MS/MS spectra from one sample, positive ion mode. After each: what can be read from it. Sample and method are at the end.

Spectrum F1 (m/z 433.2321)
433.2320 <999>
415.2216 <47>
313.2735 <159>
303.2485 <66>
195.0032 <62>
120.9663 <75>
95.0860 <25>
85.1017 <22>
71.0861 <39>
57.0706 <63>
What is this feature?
Losses from the precursor: H2O to 415.2216. Peaks explained: 415.2216 C19H37NaO6P+, 195.0032 C3H9NaO6P+, 95.0860 C7H11+, 85.1017 C6H13+, 71.0861 C5H11+, 57.0706 C4H9+. The ion is C19H39NaO7P+. Elutes at 9.4 min. Collision energy 40.

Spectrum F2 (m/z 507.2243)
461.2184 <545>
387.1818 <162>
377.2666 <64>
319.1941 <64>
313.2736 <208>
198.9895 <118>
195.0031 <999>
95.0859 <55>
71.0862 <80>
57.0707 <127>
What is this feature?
Losses from the precursor: CH2O2 to 461.2184. By mass alone: 95.0859 C7H11+, 71.0862 C5H11+, 57.0707 C4H9+. Elutes at 9.5 min. Collision energy 40.

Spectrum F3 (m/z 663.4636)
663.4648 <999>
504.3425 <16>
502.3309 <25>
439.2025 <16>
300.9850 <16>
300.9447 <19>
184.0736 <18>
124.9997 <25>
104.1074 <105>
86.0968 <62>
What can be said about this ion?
By mass alone: 104.1074 C5H14NO+, 86.0968 C5H12N+. Elutes at 9.3 min. Collision energy 40.

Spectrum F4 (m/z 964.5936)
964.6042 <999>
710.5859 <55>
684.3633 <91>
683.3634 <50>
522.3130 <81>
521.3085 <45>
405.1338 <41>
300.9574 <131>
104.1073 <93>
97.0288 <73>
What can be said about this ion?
By mass alone: 104.1073 C5H14NO+, 97.0288 C5H5O2+. Elutes at 9.2 min. Collision energy 40.

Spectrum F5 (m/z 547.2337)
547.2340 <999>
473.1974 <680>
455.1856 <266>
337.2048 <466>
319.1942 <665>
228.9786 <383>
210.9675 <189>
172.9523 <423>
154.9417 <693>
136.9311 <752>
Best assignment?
Unassigned. Elutes at 9.1 min. Collision energy 40.

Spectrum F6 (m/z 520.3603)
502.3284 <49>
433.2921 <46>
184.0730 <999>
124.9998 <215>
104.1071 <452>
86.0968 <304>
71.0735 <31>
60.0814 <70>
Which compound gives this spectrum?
By mass alone: 104.1071 C5H14NO+, 86.0968 C5H12N+, 60.0814 C3H10N+. Formula candidates: C28H51NNaO6+, score 0.43. The spectrum may be mixed. Elutes at 9.1 min. Collision energy 40.

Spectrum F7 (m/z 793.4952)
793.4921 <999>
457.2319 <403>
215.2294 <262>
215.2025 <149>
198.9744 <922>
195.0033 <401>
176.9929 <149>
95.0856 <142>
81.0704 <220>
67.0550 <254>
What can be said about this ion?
By mass alone: 95.0856 C7H11+, 81.0704 C6H9+, 67.0550 C5H7+. The spectrum may be mixed. Elutes at 9.1 min. Collision energy 40.

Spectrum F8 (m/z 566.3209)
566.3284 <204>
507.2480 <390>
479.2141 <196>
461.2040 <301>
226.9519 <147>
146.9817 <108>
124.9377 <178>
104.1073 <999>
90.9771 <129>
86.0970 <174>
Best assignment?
Losses from the precursor: C3H9N to 507.2480. By mass alone: 104.1073 C5H14NO+, 86.0970 C5H12N+. Elutes at 9.1 min. Collision energy 40.

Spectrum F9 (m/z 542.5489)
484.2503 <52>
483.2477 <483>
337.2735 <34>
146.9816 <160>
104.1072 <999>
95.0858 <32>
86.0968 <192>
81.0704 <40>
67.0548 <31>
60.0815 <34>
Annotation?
By mass alone: 104.1072 C5H14NO+, 86.0968 C5H12N+. The spectrum may be mixed. Elutes at 9.2 min. Collision energy 40.

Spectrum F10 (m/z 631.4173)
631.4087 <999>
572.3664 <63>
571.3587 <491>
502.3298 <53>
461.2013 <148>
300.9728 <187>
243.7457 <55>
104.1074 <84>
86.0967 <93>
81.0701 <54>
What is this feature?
By mass alone: 104.1074 C5H14NO+, 86.0967 C5H12N+, 81.0701 C6H9+. Elutes at 9.2 min. Collision energy 40.

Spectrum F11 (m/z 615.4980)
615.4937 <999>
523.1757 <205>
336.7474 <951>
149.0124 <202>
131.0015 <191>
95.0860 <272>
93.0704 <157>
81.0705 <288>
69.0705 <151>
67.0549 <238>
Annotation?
By mass alone: 95.0860 C7H11+, 93.0704 C7H9+, 81.0705 C6H9+, 69.0705 C5H9+, 67.0549 C5H7+. Elutes at 9.3 min. Collision energy 40.

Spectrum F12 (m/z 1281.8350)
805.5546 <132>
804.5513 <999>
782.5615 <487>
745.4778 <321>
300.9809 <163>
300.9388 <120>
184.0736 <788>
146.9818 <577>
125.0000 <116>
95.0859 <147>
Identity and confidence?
By mass alone: 95.0859 C7H11+. Elutes at 9.0 min. Collision energy 40.

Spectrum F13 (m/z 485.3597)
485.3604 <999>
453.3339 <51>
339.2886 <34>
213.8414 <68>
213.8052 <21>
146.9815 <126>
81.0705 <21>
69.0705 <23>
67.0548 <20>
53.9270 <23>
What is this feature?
Losses from the precursor: CH4O to 453.3339. By mass alone: 81.0705 C6H9+, 69.0705 C5H9+, 67.0548 C5H7+. Elutes at 9.7 min. Collision energy 40.

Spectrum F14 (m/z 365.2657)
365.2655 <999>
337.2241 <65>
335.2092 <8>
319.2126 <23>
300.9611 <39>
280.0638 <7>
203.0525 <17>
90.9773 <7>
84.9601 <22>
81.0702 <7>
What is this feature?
By mass alone: 81.0702 C6H9+. Elutes at 9.6 min. Collision energy 40.

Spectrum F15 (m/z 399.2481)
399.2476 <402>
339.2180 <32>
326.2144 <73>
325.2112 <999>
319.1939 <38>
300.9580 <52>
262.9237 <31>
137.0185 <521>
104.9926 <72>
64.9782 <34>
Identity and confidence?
No confident match or formula. Elutes at 9.5 min. Collision energy 40.

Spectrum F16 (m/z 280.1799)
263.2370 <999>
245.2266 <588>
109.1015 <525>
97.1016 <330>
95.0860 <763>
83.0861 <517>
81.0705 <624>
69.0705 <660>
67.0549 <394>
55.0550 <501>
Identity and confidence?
By mass alone: 109.1015 C8H13+, 97.1016 C7H13+, 95.0860 C7H11+, 83.0861 C6H11+, 81.0705 C6H9+, 69.0705 C5H9+, 67.0549 C5H7+, 55.0550 C4H7+. The spectrum may be mixed. Elutes at 9.3 min. Collision energy 40.

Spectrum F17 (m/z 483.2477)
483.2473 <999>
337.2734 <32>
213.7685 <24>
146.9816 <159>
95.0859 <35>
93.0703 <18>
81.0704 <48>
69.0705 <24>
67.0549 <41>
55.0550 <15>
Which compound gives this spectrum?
Formula candidates: C23H41NaO7P+, score 0.52. Top candidate: [M+Na]+ of C23H41O7P. If C23H41NaO7P+: fragment formulas: 146.9816 C2H5NaO4P+, 81.0704 C6H9+, 67.0549 C5H7+. Elutes at 9.3 min. Collision energy 40.

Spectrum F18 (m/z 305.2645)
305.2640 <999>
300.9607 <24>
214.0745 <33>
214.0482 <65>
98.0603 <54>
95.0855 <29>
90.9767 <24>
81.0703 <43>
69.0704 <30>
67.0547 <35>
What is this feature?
By mass alone: 98.0603 C5H8NO+, 95.0855 C7H11+, 81.0703 C6H9+, 69.0704 C5H9+, 67.0547 C5H7+. Elutes at 9.7 min. Collision energy 40.

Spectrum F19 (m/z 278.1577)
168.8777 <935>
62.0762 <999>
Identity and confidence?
Tentative composition C10H25NNaO6+. This ion alone may not settle the call. The spectrum may be mixed. Elutes at 9.7 min. Collision energy 40.

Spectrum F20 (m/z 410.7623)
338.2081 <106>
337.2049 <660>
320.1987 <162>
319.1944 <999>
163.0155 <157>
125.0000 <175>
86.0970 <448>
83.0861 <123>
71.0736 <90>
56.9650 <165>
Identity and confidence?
Reads as multiply charged ion. This ion alone may not settle the call. Elutes at 9.3 min. Collision energy 40.

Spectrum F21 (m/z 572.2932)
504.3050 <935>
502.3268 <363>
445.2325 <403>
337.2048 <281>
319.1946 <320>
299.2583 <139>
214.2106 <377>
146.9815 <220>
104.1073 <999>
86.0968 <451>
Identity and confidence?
Tentative composition C25H42N5O10+. The call may need more than this one scan. Elutes at 9.2 min. Collision energy 40.

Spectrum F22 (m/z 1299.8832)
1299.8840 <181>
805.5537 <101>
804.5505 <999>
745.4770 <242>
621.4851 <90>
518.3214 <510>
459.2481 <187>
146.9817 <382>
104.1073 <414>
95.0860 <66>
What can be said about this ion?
By mass alone: 104.1073 C5H14NO+, 95.0860 C7H11+. Elutes at 9.6 min. Collision energy 40.

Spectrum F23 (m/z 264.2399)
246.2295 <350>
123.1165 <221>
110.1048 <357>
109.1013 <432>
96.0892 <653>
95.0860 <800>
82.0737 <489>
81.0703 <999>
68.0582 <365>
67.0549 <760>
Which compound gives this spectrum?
Losses from the precursor: H2O to 246.2295. The ion is C18H31O+. The selected precursor is its M+1 isotope peak. The spectrum may be mixed. Elutes at 9.2 min. Collision energy 40.

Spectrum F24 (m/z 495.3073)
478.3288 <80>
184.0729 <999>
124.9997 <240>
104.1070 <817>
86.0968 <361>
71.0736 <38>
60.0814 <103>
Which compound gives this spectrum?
By mass alone: 104.1070 C5H14NO+, 86.0968 C5H12N+, 60.0814 C3H10N+. Elutes at 9.7 min. Collision energy 40.

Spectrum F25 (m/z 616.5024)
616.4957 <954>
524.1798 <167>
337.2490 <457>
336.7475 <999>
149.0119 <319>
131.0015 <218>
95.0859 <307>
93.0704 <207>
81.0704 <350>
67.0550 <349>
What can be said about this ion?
Tentative composition C39H67O5+. The selected precursor is its M+1 isotope peak. Elutes at 9.4 min. Collision energy 40.

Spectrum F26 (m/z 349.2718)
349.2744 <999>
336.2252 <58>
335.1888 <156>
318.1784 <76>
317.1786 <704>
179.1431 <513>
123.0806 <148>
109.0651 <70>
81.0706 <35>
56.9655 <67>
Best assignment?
Tentative composition C22H37O3+. A better scan would help confirm this. Elutes at 9.6 min. Collision energy 40.

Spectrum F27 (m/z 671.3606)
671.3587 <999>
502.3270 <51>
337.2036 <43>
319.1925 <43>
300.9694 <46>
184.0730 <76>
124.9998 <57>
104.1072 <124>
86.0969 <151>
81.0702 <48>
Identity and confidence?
By mass alone: 104.1072 C5H14NO+, 86.0969 C5H12N+, 81.0702 C6H9+. Elutes at 9.1 min. Collision energy 40.

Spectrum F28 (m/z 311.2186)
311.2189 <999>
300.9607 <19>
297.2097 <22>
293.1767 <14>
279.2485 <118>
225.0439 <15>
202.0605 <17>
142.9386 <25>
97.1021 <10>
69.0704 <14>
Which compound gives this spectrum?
By mass alone: 97.1021 C7H13+, 69.0704 C5H9+. Elutes at 9.8 min. Collision energy 40.

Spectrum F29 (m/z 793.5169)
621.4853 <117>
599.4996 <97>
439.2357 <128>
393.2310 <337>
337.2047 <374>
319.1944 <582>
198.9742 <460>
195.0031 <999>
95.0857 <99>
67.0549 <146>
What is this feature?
By mass alone: 95.0857 C7H11+, 67.0549 C5H7+. Elutes at 9.5 min. Collision energy 40.

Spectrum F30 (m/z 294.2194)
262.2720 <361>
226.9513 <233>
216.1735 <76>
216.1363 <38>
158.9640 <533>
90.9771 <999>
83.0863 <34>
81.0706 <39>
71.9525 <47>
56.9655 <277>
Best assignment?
The ion is C16H33KNO+. This ion alone may not settle the call. Some main peaks are unassigned, so the spectrum may be mixed. Elutes at 9.7 min. Collision energy 40.

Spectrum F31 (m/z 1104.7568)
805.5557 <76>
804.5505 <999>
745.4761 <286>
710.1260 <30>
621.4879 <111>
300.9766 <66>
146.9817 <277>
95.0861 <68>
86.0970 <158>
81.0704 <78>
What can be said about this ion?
By mass alone: 95.0861 C7H11+, 86.0970 C5H12N+, 81.0704 C6H9+. Elutes at 9.5 min. Collision energy 40.

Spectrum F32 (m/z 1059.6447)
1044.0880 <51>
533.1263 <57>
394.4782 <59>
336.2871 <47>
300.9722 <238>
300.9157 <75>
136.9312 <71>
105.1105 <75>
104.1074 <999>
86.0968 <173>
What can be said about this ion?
By mass alone: 104.1074 C5H14NO+, 86.0968 C5H12N+. Elutes at 9.3 min. Collision energy 40.

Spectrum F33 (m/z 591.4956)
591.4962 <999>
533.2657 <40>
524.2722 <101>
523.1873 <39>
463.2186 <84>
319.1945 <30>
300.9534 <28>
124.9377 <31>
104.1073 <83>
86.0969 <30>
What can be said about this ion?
By mass alone: 104.1073 C5H14NO+, 86.0969 C5H12N+. Elutes at 9.6 min. Collision energy 40.

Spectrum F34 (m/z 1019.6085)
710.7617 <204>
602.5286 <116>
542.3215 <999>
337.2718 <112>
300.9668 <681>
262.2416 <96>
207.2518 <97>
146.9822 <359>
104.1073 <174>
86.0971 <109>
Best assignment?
By mass alone: 104.1073 C5H14NO+, 86.0971 C5H12N+. Elutes at 9.0 min. Collision energy 40.

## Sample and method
Species: Triticum aestivum
Acquired on: Thermo Q Exactive HF-X Orbitrap
Sample: method: positive polarity, C18; material: grain; strain: Zhoumai 22; extract: 80% methanol; sample source: wheat grains; cultivar: ZM22
Dataset: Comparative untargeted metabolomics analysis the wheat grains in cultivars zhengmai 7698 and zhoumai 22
